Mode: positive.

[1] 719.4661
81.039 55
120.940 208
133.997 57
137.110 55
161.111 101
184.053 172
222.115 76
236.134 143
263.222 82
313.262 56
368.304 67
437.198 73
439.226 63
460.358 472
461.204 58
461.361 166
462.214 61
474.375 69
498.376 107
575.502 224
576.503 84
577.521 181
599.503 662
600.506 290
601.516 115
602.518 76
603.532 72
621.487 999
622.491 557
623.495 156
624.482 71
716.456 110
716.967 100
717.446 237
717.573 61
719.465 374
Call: Likely the lipid PA 36:4 (C39H69O8P, [M+Na]+). Confidence 0.76. Eluted at 371 s.
Peaks: 719.465: C39H69NaO8P+ (precursor); 622.491: C39H67NaO4+•; 621.487: C39H66NaO4+ (H3PO4 lost); 599.503: C37H68NaO4+; 577.521: C37H69O4+; 461.204: C23H35NaO6P+; 439.226: C23H36O6P+; 263.222: C14H31O4+

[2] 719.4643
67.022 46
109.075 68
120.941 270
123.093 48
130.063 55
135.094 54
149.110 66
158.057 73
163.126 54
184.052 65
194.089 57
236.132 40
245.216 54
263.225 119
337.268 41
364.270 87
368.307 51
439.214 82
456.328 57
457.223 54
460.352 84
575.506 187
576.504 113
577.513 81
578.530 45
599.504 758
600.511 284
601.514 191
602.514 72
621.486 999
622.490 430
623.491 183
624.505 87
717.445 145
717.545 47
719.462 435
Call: Tentative composition C39H69NaO8P+. Confidence 0.51. Eluted at 387 s.
Peaks: 719.462: C39H69NaO8P+ (precursor); 621.486: C39H66NaO4+ (H3PO4 lost); 575.506: C37H67O4+

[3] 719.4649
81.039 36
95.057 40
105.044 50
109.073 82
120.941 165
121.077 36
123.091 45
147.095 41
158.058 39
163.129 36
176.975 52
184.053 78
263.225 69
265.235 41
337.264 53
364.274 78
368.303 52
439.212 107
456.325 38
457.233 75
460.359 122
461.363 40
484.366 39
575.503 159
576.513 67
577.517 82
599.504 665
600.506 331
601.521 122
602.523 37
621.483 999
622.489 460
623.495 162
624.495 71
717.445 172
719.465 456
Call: Tentative composition C39H69NaO8P+. Confidence 0.51. Eluted at 390 s.
Peaks: 719.465: C39H69NaO8P+ (precursor); 621.483: C39H66NaO4+ (H3PO4 lost); 599.504: C37H68NaO4+; 577.517: C37H69O4+

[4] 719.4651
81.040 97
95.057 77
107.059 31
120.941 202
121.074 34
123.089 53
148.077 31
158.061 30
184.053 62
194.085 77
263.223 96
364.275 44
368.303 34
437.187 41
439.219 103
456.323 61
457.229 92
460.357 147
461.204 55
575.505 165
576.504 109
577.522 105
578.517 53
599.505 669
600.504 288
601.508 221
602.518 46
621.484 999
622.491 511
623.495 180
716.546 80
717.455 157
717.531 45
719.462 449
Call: Tentative composition C39H69NaO8P+. Confidence 0.51. Eluted at 392 s.
Peaks: 719.462: C39H69NaO8P+ (precursor); 622.491: C39H67NaO4+•; 621.484: C39H66NaO4+ (H3PO4 lost); 577.522: C37H69O4+; 575.505: C37H67O4+; 460.357: C29H48O4+•

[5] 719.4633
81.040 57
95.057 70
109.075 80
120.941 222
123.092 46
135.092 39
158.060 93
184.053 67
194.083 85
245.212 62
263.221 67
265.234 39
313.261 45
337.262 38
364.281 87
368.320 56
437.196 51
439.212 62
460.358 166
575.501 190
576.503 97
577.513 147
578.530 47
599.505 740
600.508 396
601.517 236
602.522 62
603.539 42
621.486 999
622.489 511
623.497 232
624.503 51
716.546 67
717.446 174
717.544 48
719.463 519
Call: Tentative composition C39H69NaO8P+. Eluted at 393 s.

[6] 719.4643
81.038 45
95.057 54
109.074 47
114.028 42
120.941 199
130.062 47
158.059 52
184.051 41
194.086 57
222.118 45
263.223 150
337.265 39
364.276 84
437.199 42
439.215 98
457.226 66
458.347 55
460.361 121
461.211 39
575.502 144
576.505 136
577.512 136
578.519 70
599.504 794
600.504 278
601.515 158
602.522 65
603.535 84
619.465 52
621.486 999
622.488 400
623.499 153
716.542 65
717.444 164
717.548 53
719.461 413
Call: Tentative composition C39H69NaO8P+. Confidence 0.51. Eluted at 395 s.
Peaks: 719.461: C39H69NaO8P+ (precursor); 623.499: C39H68NaO4+ (HO4P lost); 621.486: C39H66NaO4+ (H3PO4 lost); 599.504: C37H68NaO4+; 263.223: C14H31O4+

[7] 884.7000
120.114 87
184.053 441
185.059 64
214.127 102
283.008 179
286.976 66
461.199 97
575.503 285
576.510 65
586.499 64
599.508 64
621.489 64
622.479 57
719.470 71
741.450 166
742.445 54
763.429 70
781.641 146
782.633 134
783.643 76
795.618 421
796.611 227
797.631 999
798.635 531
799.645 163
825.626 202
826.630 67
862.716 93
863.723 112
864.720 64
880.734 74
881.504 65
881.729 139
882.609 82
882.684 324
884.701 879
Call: Losses from the precursor: C3H9N to 825.626. By mass alone: 120.114 C4H14N3O+. No confident formula. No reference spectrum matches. Eluted at 396 s.

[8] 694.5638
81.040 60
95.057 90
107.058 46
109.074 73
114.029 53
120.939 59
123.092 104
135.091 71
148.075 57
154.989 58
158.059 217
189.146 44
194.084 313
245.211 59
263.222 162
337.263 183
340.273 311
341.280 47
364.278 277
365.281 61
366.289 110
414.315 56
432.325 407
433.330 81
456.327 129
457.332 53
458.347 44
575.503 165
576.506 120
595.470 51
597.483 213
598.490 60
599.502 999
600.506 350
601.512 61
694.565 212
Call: By mass alone: 135.091 C8H11N2+, 123.092 C7H11N2+. No confident formula. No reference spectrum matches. Eluted at 397 s.

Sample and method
Instrument: impact HD
Study design: Wild mushroom fruiting bodies collected at a regional mushroom festival were profiled by untargeted LC-MS/MS to catalogue their metabolites. Samples are many different species with no treatment groups; blanks and QC runs are included.
Sample: run type: pooled QC
Study: Mount Pisgah Mushrooms 2019 Samples
